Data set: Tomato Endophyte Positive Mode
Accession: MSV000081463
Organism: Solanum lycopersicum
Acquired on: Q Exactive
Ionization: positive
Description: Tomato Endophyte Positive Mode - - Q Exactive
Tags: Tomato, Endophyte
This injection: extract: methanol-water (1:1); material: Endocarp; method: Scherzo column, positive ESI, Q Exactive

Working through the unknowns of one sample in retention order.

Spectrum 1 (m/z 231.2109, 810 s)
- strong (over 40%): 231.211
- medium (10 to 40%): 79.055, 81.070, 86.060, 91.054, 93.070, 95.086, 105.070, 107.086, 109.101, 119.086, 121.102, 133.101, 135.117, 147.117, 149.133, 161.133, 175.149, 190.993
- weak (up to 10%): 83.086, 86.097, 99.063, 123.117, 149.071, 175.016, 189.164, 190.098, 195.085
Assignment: Mass differences fit C3H6 to 189.164, C4H8 to 175.149. By mass alone: 161.133 C12H17+, 149.133 C11H17+, 147.117 C11H15+, 135.117 C10H15+, 133.101 C10H13+, 123.117 C9H15+, 121.102 C9H13+, 119.086 C9H11+, 109.101 C8H13+, 107.086 C8H11+, 105.070 C8H9+, 95.086 C7H11+, 93.070 C7H9+, 91.054 C7H7+, 83.086 C6H11+, 81.070 C6H9+, 79.055 C6H7+. Formula: undetermined. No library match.

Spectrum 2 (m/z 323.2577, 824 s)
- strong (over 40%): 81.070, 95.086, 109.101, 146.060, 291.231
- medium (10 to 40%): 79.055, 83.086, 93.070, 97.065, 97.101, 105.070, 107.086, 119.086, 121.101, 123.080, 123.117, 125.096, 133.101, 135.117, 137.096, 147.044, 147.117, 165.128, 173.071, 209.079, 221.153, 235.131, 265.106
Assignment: Likely formula C20H34O3 ([M+H]+, ion C20H35O3+).
Peak formulas, by exact mass: 79.055 C6H7+ | 81.070 C6H9+ | 83.086 C6H11+ | 93.070 C7H9+ | 95.086 C7H11+ | 97.065 C6H9O+ | 97.101 C7H13+ | 105.070 C8H9+ | 107.086 C8H11+ | 109.101 C8H13+ | 119.086 C9H11+ | 121.101 C9H13+ | 123.080 C8H11O+ | 123.117 C9H15+ | 125.096 C8H13O+ | 133.101 C10H13+ | 135.117 C10H15+ | 137.096 C9H13O+ | 147.117 C11H15+ | 165.128 C11H17O+ | 221.153 C14H21O2+ | 291.231 C19H31O2+

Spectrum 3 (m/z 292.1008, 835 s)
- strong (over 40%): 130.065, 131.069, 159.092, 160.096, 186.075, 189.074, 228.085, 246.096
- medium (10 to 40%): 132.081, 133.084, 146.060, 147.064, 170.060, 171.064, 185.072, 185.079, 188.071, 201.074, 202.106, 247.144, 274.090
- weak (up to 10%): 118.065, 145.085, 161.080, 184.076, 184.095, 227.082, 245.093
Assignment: Ion formula probably C14H15N2O5+. The selected precursor is its M+1 isotope peak.

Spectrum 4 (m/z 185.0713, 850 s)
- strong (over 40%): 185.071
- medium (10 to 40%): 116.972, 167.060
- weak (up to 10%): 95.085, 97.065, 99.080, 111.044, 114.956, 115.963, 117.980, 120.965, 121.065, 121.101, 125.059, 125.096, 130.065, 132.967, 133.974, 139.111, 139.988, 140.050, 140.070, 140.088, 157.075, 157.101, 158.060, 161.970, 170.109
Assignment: Likely formula C11H8N2O ([M+H]+, ion C11H9N2O+).

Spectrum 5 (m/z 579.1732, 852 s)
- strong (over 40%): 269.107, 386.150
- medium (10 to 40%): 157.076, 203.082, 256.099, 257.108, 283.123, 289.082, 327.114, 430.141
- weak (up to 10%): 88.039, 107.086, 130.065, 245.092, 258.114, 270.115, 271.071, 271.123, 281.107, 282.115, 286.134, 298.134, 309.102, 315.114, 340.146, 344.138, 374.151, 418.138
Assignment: By mass alone: 157.076 C10H9N2+, 88.039 C3H6NO2+. Formula: undetermined. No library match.

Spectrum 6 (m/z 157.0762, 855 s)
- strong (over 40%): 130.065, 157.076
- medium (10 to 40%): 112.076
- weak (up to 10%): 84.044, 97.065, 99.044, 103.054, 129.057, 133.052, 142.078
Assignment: Ion formula probably C10H9N2+.
Peak formulas, by exact mass: 130.065 C9H8N+ | 157.076 C10H9N2+ (precursor)

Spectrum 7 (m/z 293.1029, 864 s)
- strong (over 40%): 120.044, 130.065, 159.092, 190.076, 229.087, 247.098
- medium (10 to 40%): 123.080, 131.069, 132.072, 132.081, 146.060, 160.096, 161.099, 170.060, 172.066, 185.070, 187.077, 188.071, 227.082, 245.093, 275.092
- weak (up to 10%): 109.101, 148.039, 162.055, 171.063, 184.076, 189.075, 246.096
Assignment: Mass differences fit H2O to 275.092, CH2O2 to 247.098, CH2O2 + H2O to 229.087. By mass alone: 159.092 C10H11N2+, 132.081 C9H10N+, 130.065 C9H8N+, 123.080 C8H11O+, 109.101 C8H13+. Formula: undetermined. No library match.

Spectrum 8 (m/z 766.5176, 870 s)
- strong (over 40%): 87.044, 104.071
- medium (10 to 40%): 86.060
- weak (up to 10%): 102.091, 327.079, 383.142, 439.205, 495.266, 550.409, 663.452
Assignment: By mass alone: 104.071 C4H10NO2+, 87.044 C4H7O2+, 86.060 C4H8NO+. Formula: undetermined. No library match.
